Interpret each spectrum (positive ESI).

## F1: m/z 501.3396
Vs (above 50% of base peak): m/z 501.3395 [C25H50NaO8+ precursor]
M (5-20%): m/z 443.3333 [C23H48NaO6+ loss of C2H2O2]
W (below 5%): m/z 52.9019 94.0802 161.0421 [C4H10NaO5+] 174.0947 427.8387 444.3401 458.3165
Annotation: [M+Na]+ of C25H50O8; a weak lead is CCCCCCCCCCCCCOCCOCCOCCOCCOCCOCC(=O)O or something close to it. Likely class: Carboxylic acids and derivatives. This ion alone may not settle the call. Confidence 0.55. Observed at 439 s.

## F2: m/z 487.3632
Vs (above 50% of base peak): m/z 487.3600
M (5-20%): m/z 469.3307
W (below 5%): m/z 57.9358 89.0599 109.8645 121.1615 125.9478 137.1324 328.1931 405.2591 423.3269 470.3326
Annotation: Tentative composition C25H52NaO7+. This ion alone may not settle the call. Observed at 439 s.

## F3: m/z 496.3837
Vs (above 50% of base peak): m/z 89.0596 [C4H9O2+] 103.0389 [C4H7O3+]
S (20-50%): m/z 57.0703 [C4H9+] 59.0495 [C3H7O+] 71.0857 [C5H11+] 103.0752 [C5H11O2+] 133.0857 [C6H13O3+]
M (5-20%): m/z 85.1012 [C6H13+] 87.0439 [C4H7O2+] 131.0701 [C6H11O3+] 147.0652 [C6H11O4+] 147.1015 [C7H15O3+] 177.1124 [C8H17O4+] 297.1530 [C12H25O8+]
W (below 5%): m/z 73.0651 271.2625 [C17H35O2+] 447.3485 479.3547
Annotation: [M+NH4]+ of C25H50O8; a weak lead is CCCCCCCCCCCCCOCCOCCOCCOCCOCCOCC(=O)O or something close to it. Likely class: Carboxylic acids and derivatives. Confidence 0.60. Observed at 440 s.
Ranked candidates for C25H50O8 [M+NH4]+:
0.60 CCCCCCCCCCCCCOCCOCCOCCOCCOCCOCC(=O)O
0.40 none of these

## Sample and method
Sample origin: Homo sapiens
Instrument: Q Exactive
Study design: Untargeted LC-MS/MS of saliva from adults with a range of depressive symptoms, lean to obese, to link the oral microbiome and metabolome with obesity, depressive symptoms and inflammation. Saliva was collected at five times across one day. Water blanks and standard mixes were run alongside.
Extract: 80% methanol
Material: saliva
Time: 16:00 h
Study: SEED - Saliva Dataset
Keywords: saliva, human, SEED
